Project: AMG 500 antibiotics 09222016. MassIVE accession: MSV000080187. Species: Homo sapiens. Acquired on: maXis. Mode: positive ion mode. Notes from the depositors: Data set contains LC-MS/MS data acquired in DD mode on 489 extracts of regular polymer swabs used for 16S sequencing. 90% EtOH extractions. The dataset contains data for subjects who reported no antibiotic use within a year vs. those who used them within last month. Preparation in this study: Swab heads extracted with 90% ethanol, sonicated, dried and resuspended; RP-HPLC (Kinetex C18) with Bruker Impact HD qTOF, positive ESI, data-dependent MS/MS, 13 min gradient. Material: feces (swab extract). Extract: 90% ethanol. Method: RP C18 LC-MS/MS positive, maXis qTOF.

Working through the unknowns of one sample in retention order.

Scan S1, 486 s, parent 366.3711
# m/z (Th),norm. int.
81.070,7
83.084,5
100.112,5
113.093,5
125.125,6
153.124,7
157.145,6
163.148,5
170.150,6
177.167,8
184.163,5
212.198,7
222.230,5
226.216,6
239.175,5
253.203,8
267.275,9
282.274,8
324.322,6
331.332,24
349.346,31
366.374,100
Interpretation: Composition C24H48NO+; not identified further. A better scan would help confirm this.

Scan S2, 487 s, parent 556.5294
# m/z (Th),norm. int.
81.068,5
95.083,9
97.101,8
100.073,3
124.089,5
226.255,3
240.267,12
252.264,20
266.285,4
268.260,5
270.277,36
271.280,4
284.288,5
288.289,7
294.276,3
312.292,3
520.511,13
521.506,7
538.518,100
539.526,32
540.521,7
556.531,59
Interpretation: Tentatively the lipid Cer 34:0;O3 (C34H69NO4, [M+H]+). A better scan would help confirm this.
Peak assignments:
  m/z 97.101 C7H13+
  m/z 240.267 C16H34N+
  m/z 266.285 C18H36N+
  m/z 288.289 C17H38NO2+
  m/z 538.518 C34H68NO3+ (H2O lost)
  m/z 556.531 C34H70NO4+ (precursor)

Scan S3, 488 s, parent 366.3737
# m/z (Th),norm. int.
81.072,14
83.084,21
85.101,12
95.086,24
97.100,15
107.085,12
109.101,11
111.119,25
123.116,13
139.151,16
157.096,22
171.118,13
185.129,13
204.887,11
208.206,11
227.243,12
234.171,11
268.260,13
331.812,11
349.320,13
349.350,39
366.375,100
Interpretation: By mass alone: 109.101 C8H13+, 107.085 C8H11+, 95.086 C7H11+, 85.101 C6H13+.

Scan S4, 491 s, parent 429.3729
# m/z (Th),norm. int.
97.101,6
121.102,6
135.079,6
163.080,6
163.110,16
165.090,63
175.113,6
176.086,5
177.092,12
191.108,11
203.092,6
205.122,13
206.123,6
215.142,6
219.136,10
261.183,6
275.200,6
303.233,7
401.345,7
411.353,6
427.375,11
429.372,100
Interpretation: Composition C29H49O2+; not identified further.

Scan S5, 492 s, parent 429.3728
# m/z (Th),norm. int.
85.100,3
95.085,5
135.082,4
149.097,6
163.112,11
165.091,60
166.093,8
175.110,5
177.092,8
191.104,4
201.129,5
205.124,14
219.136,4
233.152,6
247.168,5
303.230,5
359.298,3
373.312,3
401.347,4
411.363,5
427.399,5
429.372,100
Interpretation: Composition C29H49O2+; not identified further. Likely class: Prenol lipids. A better scan would help confirm this.
Peak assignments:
  m/z 85.100 C6H13+
  m/z 95.085 C7H11+
  m/z 149.097 C10H13O+
  m/z 163.112 C11H15O+
  m/z 165.091 C10H13O2+
  m/z 177.092 C11H13O2+
  m/z 303.230 C20H31O2+
  m/z 411.363 C29H47O+ (H2O lost)
  m/z 429.372 C29H49O2+ (precursor)
Candidates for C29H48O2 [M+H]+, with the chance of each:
  Cc1c(C)c2c(c(C)c1O)C=CC(C)(CCCC(C)CCCC(C)CCCC(C)C)O2 (0.24)
  C=C(C)C(CCC(C)CCCC(C)C)CCC1(C)CCc2c(C)c(O)c(C)c(C)c2O1 (0.04)
  something else (0.72)

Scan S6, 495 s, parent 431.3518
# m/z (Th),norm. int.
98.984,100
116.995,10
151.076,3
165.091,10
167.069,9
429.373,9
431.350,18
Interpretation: Best ion formula, uncertain: C28H47O3+. A better scan would help confirm this. Some main peaks are unassigned, so the spectrum may be mixed.

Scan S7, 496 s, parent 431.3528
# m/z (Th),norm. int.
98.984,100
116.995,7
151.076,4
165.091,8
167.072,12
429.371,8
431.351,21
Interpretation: Best ion formula, uncertain: C28H47O3+. A better scan would help confirm this. Some main peaks are unassigned, so the spectrum may be mixed.

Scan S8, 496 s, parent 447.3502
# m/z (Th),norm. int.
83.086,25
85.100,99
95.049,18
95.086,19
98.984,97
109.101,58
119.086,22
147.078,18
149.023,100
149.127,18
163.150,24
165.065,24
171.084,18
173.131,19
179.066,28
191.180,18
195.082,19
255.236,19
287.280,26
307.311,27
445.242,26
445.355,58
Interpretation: By mass alone: 119.086 C9H11+, 109.101 C8H13+, 95.049 C6H7O+, 83.086 C6H11+.

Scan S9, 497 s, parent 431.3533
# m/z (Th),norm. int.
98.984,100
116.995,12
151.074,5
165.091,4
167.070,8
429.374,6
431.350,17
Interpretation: Best ion formula, uncertain: C28H47O3+. A better scan would help confirm this. Some main peaks are unassigned, so the spectrum may be mixed.

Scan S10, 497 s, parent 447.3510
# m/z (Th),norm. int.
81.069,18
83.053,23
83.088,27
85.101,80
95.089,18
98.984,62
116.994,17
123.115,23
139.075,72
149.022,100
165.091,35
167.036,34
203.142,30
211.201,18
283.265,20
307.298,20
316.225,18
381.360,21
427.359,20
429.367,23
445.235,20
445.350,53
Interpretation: By mass alone: 165.091 C10H13O2+, 85.101 C6H13+.

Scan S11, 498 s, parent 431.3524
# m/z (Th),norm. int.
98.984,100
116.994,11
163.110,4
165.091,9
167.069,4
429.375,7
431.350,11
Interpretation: Best ion formula, uncertain: C28H47O3+. A better scan would help confirm this. Some main peaks are unassigned, so the spectrum may be mixed.

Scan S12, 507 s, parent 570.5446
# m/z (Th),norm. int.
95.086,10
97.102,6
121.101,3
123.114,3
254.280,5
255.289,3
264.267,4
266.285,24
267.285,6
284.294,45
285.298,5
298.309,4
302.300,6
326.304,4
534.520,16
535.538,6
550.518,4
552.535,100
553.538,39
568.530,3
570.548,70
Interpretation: Tentatively the lipid Cer 35:0;O3 (C35H71NO4, [M+H]+).
Peak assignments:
  m/z 97.102 C7H13+
  m/z 284.294 C18H38NO+
  m/z 298.309 C19H40NO+
  m/z 552.535 C35H70NO3+ (H2O lost)
  m/z 570.548 C35H72NO4+ (precursor)

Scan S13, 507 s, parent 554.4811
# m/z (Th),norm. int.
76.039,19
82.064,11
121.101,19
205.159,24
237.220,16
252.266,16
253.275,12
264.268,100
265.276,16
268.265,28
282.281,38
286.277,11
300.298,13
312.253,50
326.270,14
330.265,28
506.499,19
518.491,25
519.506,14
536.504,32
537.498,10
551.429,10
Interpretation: By mass alone: 121.101 C9H13+, 76.039 C2H6NO2+.

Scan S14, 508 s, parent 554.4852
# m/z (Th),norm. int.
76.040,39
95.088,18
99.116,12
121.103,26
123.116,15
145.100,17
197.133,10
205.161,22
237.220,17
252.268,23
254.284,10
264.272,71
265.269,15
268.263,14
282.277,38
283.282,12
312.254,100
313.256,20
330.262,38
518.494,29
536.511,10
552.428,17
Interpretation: Unknown.

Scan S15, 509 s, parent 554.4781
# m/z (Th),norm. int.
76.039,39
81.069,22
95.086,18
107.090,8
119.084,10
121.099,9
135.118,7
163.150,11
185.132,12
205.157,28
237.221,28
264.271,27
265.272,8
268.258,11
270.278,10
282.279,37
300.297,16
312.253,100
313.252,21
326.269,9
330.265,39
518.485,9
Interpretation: Best ion formula, uncertain: C33H64NO5+.
Peak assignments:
  m/z 81.069 C6H9+
  m/z 95.086 C7H11+
  m/z 185.132 C14H17+
  m/z 237.221 C16H29O+
  m/z 270.278 C17H36NO+
  m/z 282.279 C18H36NO+
  m/z 312.253 C18H34NO3+
  m/z 326.269 C19H36NO3+

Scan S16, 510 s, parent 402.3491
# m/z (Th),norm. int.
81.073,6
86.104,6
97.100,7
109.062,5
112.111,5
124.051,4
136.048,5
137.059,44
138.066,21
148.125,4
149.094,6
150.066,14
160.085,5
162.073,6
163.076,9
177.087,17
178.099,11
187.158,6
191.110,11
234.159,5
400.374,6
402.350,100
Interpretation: Unassigned.

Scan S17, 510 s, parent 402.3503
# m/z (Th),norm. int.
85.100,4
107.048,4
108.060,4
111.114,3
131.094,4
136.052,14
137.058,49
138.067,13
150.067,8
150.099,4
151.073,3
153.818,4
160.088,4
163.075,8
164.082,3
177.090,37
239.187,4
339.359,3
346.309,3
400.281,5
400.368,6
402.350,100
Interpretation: Unassigned.

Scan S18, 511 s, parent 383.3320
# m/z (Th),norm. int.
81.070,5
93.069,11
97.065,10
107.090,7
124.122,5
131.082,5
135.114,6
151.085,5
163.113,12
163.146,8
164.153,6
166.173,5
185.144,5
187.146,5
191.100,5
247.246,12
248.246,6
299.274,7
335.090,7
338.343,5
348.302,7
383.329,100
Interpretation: Composition C27H43O+; not identified further. A better scan would help confirm this.

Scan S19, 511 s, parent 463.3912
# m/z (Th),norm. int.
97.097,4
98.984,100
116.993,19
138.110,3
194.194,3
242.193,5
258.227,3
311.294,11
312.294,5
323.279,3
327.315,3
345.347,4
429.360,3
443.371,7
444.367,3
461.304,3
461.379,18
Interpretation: Best ion formula, uncertain: C26H56O4P+. A better scan would help confirm this.
Peak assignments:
  m/z 98.984 H4O4P+

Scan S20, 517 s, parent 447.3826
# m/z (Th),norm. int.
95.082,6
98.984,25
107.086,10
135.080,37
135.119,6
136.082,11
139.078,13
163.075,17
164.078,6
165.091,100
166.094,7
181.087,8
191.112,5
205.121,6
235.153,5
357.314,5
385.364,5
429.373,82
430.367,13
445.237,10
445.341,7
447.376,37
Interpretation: Composition C29H51O3+; not identified further. A better scan would help confirm this.
Peak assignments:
  m/z 107.086 C8H11+
  m/z 135.080 C9H11O+
  m/z 163.075 C10H11O2+
  m/z 165.091 C10H13O2+
  m/z 205.121 C13H17O2+
  m/z 357.314 C25H41O+ (C4H10O2 lost)
  m/z 429.373 C29H49O2+ (H2O lost)
Candidates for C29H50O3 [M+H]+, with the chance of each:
  Tocopherylquinone, CC1=C(C)C(=O)C(CCC(C)(O)CCCC(C)CCCC(C)CCCC(C)C)=C(C)C1=O (0.42)
  13-hydroxy-alpha-tocopherol, Cc1c(C)c2c(c(C)c1O)CCC(C)(CCCC(C)CCCC(C)CCCC(C)CO)O2 (0.05)
  Cc1c(C)c2c(c(C)c1O)CCC(C)(CCCC(C)CC(O)CC(C)CCCC(C)C)O2 (0.04)
  Cc1c(O)c(C)c2c(c1CO)OC(C)(CCCC(C)CCCC(C)CCCC(C)C)CC2 (0.04)
  something else (0.45)

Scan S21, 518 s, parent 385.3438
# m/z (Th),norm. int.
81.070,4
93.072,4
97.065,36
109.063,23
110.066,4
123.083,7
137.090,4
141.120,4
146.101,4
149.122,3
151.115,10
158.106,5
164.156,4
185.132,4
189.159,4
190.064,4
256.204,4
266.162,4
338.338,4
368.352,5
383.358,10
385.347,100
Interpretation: By mass alone: 97.065 C6H9O+, 81.070 C6H9+.

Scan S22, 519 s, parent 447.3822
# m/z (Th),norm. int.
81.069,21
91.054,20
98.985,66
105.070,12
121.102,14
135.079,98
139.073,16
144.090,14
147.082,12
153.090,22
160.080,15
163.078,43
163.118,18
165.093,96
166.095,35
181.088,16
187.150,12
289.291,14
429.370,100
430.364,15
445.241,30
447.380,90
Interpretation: Best ion formula, uncertain: C29H51O3+.
